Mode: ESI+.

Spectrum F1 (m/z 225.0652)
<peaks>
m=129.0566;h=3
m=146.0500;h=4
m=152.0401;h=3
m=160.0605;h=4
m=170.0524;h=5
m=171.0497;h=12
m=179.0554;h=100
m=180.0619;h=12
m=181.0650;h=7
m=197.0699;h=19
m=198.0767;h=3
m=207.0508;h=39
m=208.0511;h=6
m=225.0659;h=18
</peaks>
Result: phenazine-1-carboxylic acid, O=C(O)c1cccc2nc3ccccc3nc12; C13H8N2O2, [M+H]+. No standard was run. Some main peaks are unassigned, so the spectrum may be mixed. It comes off at 2.9 min.

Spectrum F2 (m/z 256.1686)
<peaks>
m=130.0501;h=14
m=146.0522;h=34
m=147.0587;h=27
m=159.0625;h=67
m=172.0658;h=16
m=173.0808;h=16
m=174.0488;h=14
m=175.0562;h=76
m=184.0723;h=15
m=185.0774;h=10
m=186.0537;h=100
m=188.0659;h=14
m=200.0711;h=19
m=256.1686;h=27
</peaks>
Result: Ion formula probably C17H22NO+. This scan alone may not settle the call. Some main peaks are unassigned, so the spectrum may be mixed. It comes off at 4.1 min.

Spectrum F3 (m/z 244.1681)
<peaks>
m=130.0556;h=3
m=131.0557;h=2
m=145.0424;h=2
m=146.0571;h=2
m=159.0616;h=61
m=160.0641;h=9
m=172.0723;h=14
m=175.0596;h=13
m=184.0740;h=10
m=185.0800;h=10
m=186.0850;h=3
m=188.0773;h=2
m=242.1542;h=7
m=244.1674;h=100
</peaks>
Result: Ion formula probably C16H22NO+. This scan alone may not settle the call. It comes off at 3.9 min.

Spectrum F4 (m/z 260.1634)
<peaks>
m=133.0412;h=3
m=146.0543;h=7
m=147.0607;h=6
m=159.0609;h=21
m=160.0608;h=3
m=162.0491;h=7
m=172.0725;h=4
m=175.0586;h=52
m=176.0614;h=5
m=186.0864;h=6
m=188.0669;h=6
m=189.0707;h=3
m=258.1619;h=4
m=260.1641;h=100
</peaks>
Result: Ion formula probably C16H22NO2+. It comes off at 3.4 min.

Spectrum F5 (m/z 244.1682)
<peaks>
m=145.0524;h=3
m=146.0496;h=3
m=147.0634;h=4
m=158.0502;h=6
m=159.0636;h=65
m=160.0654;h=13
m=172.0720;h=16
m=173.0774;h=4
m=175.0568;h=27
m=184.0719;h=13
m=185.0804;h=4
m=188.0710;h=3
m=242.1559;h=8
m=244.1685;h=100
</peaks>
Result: Ion formula probably C16H22NO+. This scan alone may not settle the call. Some main peaks are unassigned, so the spectrum may be mixed. It comes off at 3.8 min.

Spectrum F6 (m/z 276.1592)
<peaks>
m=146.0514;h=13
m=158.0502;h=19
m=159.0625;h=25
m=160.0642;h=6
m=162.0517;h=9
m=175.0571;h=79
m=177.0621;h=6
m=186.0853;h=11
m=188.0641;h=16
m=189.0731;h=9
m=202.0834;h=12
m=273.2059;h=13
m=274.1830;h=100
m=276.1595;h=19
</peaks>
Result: Ion formula probably C16H22NO3+. Some main peaks are unassigned, so the spectrum may be mixed. It comes off at 4.2 min.

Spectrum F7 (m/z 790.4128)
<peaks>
m=70.0465;h=6
m=120.0728;h=9
m=155.0743;h=13
m=229.1523;h=64 [C11H21N2O3+]
m=230.1560;h=12
m=233.1237;h=22 [C8H17N4O4+]
m=261.1240;h=17 [C14H17N2O3+]
m=286.1763;h=22
m=337.2225;h=7
m=383.2300;h=100
m=384.2315;h=15
m=408.1900;h=7
m=530.2951;h=8
m=790.4180;h=23 [C41H56N7O9+ precursor]
</peaks>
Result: Tentatively CCC(C)C(NC(=O)C1CCCN1C(=O)CNC(=O)C1CCCN1C(=O)C(Cc1ccccc1)NC(=O)C1CCCN1C(=O)C(N)Cc1ccc(O)cc1)C(=O)O or a related isomer (C41H55N7O9, [M+H]+). Confidence 0.69. It comes off at 3.0 min.
Candidates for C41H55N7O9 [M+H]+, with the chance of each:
  CCC(C)C(NC(=O)C1CCCN1C(=O)CNC(=O)C1CCCN1C(=O)C(Cc1ccccc1)NC(=O)C1CCCN1C(=O)C(N)Cc1ccc(O)cc1)C(=O)O 69%
  not listed 31%

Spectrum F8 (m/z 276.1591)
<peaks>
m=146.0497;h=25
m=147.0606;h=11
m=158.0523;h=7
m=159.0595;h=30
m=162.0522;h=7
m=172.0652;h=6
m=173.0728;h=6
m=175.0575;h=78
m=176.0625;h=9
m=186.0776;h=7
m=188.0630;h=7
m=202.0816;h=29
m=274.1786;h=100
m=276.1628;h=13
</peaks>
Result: Ion formula probably C16H22NO3+. Some main peaks are unassigned, so the spectrum may be mixed. It comes off at 4.1 min.

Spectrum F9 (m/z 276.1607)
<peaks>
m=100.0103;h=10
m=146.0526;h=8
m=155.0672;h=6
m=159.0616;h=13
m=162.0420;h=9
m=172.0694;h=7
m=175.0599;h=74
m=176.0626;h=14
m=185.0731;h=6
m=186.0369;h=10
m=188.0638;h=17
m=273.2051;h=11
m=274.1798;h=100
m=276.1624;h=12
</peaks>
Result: The ion is C16H22NO3+. This scan alone may not settle the call. Some main peaks are unassigned, so the spectrum may be mixed. It comes off at 3.8 min.

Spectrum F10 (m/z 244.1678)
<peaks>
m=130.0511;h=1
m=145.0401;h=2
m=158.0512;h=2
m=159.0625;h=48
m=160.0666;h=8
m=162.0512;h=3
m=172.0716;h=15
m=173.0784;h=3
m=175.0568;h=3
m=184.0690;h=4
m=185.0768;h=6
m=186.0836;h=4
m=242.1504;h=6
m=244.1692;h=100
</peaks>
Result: Ion formula probably C16H22NO+. This scan alone may not settle the call. It comes off at 3.7 min.

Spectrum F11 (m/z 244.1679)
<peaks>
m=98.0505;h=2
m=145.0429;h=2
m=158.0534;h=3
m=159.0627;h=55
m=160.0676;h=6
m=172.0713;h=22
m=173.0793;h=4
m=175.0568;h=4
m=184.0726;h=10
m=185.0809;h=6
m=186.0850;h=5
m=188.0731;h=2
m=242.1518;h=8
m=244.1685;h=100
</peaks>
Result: Ion formula probably C16H22NO+. This scan alone may not settle the call. It comes off at 3.7 min.

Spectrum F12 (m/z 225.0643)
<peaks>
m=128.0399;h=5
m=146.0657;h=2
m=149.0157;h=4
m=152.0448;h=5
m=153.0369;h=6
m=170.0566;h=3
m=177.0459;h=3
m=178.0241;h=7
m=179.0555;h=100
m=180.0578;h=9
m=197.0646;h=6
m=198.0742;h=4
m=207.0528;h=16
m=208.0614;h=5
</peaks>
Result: Ion formula probably C13H9N2O2+. This scan alone may not settle the call. It comes off at 3.2 min.

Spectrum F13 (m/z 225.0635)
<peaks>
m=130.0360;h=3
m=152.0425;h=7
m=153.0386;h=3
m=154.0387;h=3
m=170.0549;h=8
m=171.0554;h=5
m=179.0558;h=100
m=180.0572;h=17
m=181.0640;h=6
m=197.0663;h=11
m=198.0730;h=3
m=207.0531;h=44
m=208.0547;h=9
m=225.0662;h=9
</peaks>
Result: phenazine-1-carboxylic acid, O=C(O)c1cccc2nc3ccccc3nc12; C13H8N2O2, [M+H]+. No standard was run. It comes off at 3.4 min.

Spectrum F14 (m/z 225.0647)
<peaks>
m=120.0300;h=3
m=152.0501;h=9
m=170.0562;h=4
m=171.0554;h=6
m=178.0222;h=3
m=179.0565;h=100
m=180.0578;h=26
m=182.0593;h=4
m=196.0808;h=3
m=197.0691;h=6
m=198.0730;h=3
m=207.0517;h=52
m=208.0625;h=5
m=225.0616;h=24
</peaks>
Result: The ion is C13H9N2O2+. This scan alone may not settle the call. It comes off at 3.0 min.

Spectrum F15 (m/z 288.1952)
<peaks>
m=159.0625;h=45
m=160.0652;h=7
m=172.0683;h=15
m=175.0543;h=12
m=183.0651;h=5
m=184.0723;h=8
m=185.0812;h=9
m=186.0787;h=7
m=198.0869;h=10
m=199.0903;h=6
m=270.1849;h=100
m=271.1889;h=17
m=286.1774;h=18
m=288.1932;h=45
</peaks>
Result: Ion formula probably C18H26NO2+. This scan alone may not settle the call. It comes off at 3.8 min.

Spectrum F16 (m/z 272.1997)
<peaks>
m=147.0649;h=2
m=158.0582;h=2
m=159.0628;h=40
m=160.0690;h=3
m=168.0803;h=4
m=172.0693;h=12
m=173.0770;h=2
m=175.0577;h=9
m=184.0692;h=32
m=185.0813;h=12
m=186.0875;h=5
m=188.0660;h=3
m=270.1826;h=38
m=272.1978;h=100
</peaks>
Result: Ion formula probably C18H26NO+. This scan alone may not settle the call. It comes off at 3.8 min.

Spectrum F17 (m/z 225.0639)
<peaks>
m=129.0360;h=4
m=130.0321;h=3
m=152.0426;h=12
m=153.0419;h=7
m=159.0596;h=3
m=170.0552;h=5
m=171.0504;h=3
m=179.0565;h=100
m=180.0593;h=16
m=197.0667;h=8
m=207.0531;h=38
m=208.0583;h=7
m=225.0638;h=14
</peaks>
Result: phenazine-1-carboxylic acid, O=C(O)c1cccc2nc3ccccc3nc12; C13H8N2O2, [M+H]+. No standard was run. It comes off at 3.4 min.

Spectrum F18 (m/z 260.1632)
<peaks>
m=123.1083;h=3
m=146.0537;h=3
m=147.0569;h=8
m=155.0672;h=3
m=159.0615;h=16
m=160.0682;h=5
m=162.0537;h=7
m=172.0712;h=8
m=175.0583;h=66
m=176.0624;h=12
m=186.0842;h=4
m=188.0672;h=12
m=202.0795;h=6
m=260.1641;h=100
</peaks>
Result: C16H22NO2+; most likely C16H21NO2 as [M+H]+. No structure assigned. Some main peaks are unassigned, so the spectrum may be mixed. It comes off at 3.1 min.

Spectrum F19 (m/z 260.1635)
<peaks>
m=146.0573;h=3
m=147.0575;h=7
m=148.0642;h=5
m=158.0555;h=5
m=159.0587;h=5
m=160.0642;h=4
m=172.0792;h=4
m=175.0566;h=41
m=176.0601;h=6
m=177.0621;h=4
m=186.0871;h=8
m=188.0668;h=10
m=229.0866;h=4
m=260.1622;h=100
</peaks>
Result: Ion formula probably C16H22NO2+. It comes off at 3.1 min.

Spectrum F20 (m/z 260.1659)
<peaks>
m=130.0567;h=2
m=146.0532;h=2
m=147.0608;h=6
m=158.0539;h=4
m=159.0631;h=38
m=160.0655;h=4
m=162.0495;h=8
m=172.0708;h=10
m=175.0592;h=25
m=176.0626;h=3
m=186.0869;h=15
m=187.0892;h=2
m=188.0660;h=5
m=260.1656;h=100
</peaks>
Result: Likely calcium adduct ion: CaC15H26N+. Confidence 0.70. It comes off at 4.0 min.

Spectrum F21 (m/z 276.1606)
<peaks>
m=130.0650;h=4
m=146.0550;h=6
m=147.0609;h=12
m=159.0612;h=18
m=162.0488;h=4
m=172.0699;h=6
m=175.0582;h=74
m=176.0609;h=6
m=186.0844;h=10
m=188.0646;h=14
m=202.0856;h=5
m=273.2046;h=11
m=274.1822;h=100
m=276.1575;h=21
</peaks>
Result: Ion formula probably C16H22NO3+. This scan alone may not settle the call. Some main peaks are unassigned, so the spectrum may be mixed. It comes off at 4.2 min.

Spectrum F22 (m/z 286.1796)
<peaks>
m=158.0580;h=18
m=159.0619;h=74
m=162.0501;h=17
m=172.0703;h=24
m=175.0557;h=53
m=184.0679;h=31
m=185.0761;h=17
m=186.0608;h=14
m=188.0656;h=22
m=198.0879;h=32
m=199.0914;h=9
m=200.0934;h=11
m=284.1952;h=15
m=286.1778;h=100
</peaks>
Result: The ion is C18H24NO2+. Some main peaks are unassigned, so the spectrum may be mixed. It comes off at 4.1 min.

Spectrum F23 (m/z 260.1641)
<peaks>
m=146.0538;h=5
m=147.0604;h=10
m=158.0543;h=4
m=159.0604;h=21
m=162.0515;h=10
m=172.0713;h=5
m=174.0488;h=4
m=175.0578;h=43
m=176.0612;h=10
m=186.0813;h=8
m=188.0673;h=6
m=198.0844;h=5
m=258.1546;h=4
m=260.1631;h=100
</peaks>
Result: The ion is C16H22NO2+. It comes off at 3.7 min.

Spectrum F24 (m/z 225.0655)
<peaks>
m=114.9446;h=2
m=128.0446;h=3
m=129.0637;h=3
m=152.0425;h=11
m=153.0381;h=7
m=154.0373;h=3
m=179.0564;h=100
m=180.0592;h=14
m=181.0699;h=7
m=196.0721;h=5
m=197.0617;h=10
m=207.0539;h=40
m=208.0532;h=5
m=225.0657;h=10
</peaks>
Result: phenazine-1-carboxylic acid, O=C(O)c1cccc2nc3ccccc3nc12; C13H8N2O2, [M+H]+. No standard was run. It comes off at 3.1 min.

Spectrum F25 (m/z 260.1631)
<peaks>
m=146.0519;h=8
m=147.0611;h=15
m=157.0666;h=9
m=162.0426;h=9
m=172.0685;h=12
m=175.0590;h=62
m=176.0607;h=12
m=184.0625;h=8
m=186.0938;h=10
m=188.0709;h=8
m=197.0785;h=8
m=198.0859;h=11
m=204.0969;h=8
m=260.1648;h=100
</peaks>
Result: Ion formula probably C16H22NO2+. Some main peaks are unassigned, so the spectrum may be mixed. It comes off at 3.0 min.

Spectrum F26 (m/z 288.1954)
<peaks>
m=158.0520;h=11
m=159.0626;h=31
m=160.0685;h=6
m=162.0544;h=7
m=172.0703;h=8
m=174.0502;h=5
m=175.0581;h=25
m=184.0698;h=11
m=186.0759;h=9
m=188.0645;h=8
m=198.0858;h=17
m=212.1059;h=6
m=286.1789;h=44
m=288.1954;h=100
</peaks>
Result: Ion formula probably C18H26NO2+. This scan alone may not settle the call. It comes off at 4.1 min.

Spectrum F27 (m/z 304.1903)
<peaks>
m=158.0540;h=5
m=159.0624;h=15
m=167.0717;h=7 [C9H11O3+]
m=174.0477;h=9
m=175.0590;h=9
m=183.0728;h=4
m=188.0659;h=11
m=198.0908;h=6
m=212.1075;h=10
m=216.0942;h=4
m=219.1636;h=4
m=286.1815;h=100 [C18H24NO2+]
m=287.1860;h=19
m=302.1630;h=5
</peaks>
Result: Ion formula probably C18H26NO3+. This scan alone may not settle the call. Confidence 0.86. It comes off at 4.0 min.

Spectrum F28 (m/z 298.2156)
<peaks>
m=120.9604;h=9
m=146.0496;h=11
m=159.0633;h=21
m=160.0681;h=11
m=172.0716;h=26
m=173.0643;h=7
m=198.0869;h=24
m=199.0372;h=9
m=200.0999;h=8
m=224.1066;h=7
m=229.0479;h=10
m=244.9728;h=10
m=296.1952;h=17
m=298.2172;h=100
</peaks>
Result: Ion formula probably C20H28NO+. This scan alone may not settle the call. Some main peaks are unassigned, so the spectrum may be mixed. It comes off at 4.2 min.

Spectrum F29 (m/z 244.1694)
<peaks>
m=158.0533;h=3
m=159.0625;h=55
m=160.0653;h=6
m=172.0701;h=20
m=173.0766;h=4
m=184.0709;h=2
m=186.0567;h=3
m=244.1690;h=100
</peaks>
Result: The ion is C16H22NO+. It comes off at 3.9 min.

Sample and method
Species: Pseudomonas aeruginosa
MS platform: microTOF LC
This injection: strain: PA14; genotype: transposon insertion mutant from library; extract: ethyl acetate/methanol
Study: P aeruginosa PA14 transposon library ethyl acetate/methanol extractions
Keywords: proteomics
